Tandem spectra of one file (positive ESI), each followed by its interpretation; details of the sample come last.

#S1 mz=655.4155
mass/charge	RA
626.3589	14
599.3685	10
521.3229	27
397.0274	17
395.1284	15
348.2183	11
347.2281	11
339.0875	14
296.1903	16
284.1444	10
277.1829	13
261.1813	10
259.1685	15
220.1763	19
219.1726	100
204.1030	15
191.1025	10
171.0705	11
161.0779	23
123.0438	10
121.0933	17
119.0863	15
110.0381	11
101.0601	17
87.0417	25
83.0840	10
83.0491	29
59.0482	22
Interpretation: Low-mass fragments fit 83.0840 C6H11+, 59.0482 C3H7O+. RT = 2.8 min

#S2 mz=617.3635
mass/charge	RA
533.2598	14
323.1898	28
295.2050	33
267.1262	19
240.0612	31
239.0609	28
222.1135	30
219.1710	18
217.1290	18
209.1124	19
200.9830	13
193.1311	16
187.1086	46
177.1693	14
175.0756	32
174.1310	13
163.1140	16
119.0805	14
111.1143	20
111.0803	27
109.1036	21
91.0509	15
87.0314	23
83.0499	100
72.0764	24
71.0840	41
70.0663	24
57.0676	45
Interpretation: Low-mass fragments fit 71.0840 C5H11+, 70.0663 C4H8N+. Often a marker: 70.0663 (proline immonium); isomers are possible. RT = 2.8 min

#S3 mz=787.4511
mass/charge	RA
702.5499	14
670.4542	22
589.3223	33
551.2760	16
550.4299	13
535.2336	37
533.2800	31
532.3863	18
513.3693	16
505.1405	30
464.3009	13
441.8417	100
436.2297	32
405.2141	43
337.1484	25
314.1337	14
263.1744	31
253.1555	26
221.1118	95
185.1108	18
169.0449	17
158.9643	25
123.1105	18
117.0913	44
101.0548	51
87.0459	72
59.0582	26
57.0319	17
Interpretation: Ion formula C42H68NaO12+; adduct and structure open. This ion alone may not settle the call. (p = 0.91). RT = 3.2 min

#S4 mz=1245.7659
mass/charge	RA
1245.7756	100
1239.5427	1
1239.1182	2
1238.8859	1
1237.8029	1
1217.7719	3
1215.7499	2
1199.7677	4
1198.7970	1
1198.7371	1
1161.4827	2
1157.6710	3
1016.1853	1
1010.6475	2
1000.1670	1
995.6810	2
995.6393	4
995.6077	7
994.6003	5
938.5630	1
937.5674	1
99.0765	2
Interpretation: Precursor loses CO to 1217.7719, CH2O to 1215.7499, CH2O2 to 1199.7677. RT = 3.5 min

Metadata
Source: Antarctic bacteria
Acquired on: Agilent QTOF
Treatment: untreated control
Medium: SCA
Project: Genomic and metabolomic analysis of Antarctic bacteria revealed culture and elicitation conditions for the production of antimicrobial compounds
